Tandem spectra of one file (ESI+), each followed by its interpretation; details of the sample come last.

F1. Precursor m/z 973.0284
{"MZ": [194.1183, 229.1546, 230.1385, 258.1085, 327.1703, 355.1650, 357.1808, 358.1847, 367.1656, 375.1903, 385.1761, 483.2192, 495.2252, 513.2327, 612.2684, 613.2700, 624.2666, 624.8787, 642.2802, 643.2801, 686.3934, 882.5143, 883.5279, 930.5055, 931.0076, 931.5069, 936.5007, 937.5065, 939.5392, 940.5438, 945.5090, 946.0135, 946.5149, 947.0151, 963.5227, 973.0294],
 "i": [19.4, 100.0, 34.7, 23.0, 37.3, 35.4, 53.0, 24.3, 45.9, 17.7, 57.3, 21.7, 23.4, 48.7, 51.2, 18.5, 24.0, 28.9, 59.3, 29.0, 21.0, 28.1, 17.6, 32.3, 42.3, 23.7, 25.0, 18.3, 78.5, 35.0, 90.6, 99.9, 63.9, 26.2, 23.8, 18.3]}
Not annotated. Eluted at 4.6 min.

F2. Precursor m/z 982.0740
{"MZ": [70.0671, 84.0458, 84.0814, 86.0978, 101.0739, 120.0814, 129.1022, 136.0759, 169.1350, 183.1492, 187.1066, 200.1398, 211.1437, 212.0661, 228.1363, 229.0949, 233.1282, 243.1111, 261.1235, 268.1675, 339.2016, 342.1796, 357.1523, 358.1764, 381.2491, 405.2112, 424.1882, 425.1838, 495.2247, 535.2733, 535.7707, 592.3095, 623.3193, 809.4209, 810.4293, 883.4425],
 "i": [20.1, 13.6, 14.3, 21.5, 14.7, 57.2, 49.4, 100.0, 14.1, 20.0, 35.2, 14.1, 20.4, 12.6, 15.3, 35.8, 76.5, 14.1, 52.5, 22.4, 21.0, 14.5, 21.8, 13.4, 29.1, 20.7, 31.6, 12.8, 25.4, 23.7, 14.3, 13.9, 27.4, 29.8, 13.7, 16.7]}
Small ions: 120.0814 C8H10N+, 84.0814 C5H10N+. Possible markers: 120.0814 (phenylalanine immonium). Eluted at 4.7 min.

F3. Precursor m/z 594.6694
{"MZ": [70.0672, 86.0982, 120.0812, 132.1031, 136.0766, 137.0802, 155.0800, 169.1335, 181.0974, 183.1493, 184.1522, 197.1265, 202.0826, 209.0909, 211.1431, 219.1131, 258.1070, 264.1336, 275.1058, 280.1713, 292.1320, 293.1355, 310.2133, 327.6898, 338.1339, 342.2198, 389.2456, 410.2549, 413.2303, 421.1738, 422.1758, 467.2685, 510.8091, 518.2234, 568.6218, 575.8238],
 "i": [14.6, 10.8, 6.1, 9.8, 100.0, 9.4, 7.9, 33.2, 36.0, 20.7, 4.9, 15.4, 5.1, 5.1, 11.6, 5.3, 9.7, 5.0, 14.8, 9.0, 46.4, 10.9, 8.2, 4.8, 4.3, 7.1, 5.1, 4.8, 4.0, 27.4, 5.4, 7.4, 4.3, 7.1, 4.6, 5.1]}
Small ions: 136.0766 C8H10NO+, 132.1031 C6H14NO2+, 120.0812 C8H10N+. Possible markers: 136.0766 (tyrosine immonium). Eluted at 4.8 min.

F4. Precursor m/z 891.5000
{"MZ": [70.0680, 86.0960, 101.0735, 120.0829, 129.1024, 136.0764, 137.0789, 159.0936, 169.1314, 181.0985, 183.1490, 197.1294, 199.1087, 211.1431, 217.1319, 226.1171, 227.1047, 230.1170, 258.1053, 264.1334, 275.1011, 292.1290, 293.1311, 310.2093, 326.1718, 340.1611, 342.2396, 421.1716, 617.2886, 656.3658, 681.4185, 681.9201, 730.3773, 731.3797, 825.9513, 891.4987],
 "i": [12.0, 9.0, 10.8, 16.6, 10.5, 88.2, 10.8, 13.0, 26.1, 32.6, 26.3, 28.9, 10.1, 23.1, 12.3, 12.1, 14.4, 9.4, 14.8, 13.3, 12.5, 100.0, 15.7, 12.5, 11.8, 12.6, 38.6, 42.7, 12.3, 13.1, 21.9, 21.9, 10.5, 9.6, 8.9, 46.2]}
Small ions: 136.0764 C8H10NO+, 129.1024 C6H13N2O+. Possible markers: 136.0764 (tyrosine immonium). Eluted at 4.8 min.

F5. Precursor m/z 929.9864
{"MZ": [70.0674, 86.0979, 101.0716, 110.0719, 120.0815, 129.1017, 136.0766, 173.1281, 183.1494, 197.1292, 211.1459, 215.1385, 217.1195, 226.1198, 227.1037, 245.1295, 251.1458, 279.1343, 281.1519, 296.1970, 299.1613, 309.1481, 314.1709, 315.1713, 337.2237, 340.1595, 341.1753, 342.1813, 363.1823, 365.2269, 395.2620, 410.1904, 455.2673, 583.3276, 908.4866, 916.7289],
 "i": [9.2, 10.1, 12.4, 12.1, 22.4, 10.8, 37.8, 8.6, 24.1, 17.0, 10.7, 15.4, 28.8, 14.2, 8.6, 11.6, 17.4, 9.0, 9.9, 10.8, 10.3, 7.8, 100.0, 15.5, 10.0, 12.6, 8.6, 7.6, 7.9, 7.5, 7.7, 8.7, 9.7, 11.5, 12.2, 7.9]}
Small ions: 136.0766 C8H10NO+, 120.0815 C8H10N+, 110.0719 C5H8N3+, 101.0716 C4H9N2O+. Possible markers: 136.0766 (tyrosine immonium), 120.0815 (phenylalanine immonium). Eluted at 5.0 min.

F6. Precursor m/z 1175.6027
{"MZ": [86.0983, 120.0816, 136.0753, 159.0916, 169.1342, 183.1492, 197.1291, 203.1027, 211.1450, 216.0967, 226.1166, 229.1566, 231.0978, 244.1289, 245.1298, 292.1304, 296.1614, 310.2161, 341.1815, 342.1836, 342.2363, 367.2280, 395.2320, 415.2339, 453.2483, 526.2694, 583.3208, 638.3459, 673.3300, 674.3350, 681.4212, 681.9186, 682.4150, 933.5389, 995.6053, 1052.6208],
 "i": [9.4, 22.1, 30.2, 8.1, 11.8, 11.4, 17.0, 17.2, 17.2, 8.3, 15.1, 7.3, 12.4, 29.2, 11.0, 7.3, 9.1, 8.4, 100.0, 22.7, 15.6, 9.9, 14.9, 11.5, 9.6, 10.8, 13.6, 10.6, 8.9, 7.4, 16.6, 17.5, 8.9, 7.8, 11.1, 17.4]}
Small ions: 169.1342 C9H17N2O+, 120.0816 C8H10N+. Possible markers: 120.0816 (phenylalanine immonium). Eluted at 5.1 min.

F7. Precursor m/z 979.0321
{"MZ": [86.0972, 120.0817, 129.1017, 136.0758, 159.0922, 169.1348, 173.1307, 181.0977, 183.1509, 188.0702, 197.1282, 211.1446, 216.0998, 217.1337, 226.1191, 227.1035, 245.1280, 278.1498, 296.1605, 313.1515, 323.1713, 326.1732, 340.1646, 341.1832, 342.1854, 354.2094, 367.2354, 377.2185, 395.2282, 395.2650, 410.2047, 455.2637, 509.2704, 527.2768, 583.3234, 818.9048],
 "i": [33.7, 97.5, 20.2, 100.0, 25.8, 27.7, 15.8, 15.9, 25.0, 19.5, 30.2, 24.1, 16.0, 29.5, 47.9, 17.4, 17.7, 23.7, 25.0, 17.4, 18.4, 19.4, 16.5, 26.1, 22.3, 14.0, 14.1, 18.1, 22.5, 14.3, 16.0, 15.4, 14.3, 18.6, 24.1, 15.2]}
Small ions: 169.1348 C9H17N2O+, 159.0922 C10H11N2+, 120.0817 C8H10N+, 86.0972 C5H12N+. Possible markers: 159.0922 (tryptophan immonium), 120.0817 (phenylalanine immonium), 86.0972 (leucine or isoleucine immonium). Eluted at 5.1 min.

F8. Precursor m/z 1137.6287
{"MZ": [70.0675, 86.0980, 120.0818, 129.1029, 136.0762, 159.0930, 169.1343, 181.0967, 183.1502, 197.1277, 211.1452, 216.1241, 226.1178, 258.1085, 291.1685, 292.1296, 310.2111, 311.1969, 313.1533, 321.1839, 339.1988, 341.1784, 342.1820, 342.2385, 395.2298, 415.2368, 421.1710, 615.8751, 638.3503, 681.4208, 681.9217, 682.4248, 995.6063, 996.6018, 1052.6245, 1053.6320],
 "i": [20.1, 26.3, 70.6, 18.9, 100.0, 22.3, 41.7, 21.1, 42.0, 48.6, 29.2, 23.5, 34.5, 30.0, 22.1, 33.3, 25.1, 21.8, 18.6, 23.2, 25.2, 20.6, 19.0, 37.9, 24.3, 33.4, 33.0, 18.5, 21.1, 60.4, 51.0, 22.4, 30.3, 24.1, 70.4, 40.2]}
Small ions: 169.1343 C9H17N2O+, 159.0930 C10H11N2+, 136.0762 C8H10NO+, 129.1029 C6H13N2O+, 120.0818 C8H10N+. Possible markers: 159.0930 (tryptophan immonium), 136.0762 (tyrosine immonium), 120.0818 (phenylalanine immonium). Eluted at 5.1 min.

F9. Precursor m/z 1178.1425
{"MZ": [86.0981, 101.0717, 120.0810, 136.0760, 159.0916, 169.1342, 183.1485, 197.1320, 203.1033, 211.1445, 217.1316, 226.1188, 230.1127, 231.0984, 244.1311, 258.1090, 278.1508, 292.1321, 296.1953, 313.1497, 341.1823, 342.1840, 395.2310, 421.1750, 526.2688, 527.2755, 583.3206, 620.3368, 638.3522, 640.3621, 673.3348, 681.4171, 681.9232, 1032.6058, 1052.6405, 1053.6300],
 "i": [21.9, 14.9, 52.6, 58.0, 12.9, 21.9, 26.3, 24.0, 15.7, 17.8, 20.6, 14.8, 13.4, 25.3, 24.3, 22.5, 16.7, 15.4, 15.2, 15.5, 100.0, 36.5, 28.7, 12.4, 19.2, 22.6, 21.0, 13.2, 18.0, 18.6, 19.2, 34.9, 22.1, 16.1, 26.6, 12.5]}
Small ions: 169.1342 C9H17N2O+, 136.0760 C8H10NO+, 120.0810 C8H10N+, 101.0717 C4H9N2O+. Possible markers: 136.0760 (tyrosine immonium), 120.0810 (phenylalanine immonium). Eluted at 5.1 min.

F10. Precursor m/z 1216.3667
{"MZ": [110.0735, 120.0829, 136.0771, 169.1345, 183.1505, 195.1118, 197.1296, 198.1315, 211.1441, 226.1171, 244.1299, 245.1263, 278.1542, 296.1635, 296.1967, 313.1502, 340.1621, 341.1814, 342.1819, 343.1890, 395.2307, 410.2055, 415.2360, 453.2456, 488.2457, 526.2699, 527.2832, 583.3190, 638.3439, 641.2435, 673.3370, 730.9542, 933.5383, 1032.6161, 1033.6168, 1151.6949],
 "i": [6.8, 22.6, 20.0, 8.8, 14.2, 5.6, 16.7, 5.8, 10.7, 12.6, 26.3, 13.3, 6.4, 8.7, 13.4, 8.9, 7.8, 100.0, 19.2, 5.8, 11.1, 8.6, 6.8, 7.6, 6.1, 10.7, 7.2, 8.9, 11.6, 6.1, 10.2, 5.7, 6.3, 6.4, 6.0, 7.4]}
Small ions: 169.1345 C9H17N2O+. Eluted at 5.1 min.

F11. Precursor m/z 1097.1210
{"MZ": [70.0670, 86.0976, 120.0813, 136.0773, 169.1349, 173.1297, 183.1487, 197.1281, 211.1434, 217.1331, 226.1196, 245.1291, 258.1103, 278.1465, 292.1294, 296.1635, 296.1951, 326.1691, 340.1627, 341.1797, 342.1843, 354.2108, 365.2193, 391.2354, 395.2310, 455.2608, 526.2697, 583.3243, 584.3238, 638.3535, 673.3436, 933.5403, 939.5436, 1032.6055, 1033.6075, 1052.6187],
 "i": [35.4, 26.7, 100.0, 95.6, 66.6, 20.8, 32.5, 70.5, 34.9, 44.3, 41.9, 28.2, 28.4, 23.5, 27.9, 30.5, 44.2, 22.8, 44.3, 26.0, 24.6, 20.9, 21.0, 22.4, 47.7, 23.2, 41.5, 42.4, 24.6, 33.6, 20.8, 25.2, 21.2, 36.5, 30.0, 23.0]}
Small ions: 173.1297 C8H17N2O2+, 169.1349 C9H17N2O+, 120.0813 C8H10N+. Possible markers: 120.0813 (phenylalanine immonium). Eluted at 5.1 min.

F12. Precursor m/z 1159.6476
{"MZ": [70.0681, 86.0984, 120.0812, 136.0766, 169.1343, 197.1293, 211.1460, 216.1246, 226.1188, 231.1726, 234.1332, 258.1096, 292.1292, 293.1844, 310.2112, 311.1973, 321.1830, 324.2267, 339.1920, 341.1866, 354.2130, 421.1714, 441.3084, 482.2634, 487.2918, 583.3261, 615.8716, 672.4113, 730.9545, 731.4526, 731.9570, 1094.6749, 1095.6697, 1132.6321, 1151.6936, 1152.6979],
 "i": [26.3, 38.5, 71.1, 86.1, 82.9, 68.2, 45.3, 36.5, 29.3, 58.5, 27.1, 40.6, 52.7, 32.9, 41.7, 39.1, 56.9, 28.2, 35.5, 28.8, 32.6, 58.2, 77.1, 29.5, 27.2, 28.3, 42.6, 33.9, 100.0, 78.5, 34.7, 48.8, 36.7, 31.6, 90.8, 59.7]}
Small ions: 169.1343 C9H17N2O+, 136.0766 C8H10NO+, 120.0812 C8H10N+. Possible markers: 136.0766 (tyrosine immonium), 120.0812 (phenylalanine immonium). Eluted at 5.1 min.

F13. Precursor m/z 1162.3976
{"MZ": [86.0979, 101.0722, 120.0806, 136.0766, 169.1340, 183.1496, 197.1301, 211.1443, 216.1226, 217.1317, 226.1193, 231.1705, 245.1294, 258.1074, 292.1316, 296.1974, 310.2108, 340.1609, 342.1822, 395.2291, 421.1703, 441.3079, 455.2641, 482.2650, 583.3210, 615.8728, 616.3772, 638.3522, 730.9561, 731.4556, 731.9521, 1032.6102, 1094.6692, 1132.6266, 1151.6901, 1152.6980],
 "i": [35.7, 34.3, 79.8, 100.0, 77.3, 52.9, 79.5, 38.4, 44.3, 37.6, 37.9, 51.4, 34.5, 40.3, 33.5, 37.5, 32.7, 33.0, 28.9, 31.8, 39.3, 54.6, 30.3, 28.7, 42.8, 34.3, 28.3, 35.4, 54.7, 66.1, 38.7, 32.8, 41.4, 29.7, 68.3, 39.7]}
Small ions: 169.1340 C9H17N2O+, 136.0766 C8H10NO+, 120.0806 C8H10N+. Possible markers: 136.0766 (tyrosine immonium), 120.0806 (phenylalanine immonium). Eluted at 5.1 min.

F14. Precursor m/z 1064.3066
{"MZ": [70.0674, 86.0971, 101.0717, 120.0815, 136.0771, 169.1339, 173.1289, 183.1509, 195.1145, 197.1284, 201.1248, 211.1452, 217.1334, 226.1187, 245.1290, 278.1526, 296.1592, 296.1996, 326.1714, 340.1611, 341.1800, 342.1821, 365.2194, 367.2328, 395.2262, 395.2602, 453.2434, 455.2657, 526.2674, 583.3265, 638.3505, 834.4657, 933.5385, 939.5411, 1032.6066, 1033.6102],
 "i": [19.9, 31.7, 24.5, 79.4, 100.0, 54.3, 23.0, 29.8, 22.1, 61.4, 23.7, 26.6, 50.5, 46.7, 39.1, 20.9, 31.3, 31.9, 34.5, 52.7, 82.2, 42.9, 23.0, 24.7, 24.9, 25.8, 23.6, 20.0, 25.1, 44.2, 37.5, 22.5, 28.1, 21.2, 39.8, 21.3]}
Small ions: 120.0815 C8H10N+, 101.0717 C4H9N2O+, 86.0971 C5H12N+. Possible markers: 120.0815 (phenylalanine immonium), 86.0971 (leucine or isoleucine immonium). Eluted at 5.2 min.

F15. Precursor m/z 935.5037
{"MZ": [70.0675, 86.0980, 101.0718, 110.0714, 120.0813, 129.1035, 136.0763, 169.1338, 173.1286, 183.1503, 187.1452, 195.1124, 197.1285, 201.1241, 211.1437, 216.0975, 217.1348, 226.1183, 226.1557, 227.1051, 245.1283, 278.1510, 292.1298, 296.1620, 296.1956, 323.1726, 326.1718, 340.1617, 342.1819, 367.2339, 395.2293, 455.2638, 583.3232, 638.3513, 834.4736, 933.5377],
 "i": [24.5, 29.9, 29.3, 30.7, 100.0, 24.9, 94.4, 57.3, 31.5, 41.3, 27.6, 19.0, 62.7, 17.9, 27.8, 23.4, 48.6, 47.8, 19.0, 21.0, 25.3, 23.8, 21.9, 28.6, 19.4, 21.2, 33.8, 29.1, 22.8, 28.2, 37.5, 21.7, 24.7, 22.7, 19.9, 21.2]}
Small ions: 136.0763 C8H10NO+, 120.0813 C8H10N+, 110.0714 C5H8N3+, 101.0718 C4H9N2O+. Possible markers: 136.0763 (tyrosine immonium), 120.0813 (phenylalanine immonium), 110.0714 (histidine immonium). Eluted at 5.2 min.

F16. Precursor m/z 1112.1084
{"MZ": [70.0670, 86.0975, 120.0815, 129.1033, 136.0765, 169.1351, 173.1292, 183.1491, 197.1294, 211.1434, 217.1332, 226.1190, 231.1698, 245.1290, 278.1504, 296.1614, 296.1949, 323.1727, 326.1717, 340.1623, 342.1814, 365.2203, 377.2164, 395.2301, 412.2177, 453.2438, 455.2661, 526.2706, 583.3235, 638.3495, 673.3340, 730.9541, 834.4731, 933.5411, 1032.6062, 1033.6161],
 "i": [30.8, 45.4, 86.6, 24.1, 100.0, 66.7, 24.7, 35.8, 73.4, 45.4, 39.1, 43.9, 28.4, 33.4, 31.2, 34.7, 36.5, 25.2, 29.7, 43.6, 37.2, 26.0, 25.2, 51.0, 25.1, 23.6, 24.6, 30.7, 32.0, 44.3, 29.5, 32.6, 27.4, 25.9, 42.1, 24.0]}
Small ions: 173.1292 C8H17N2O2+, 136.0765 C8H10NO+, 129.1033 C6H13N2O+, 120.0815 C8H10N+. Possible markers: 136.0765 (tyrosine immonium), 120.0815 (phenylalanine immonium). Eluted at 5.2 min.

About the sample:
Source given for the study: food metagenome
Instrument: maXis
Method: C18 reversed-phase UHPLC, maXis Impact, positive mode
Extract: ethanol
Material: yogurt
Project: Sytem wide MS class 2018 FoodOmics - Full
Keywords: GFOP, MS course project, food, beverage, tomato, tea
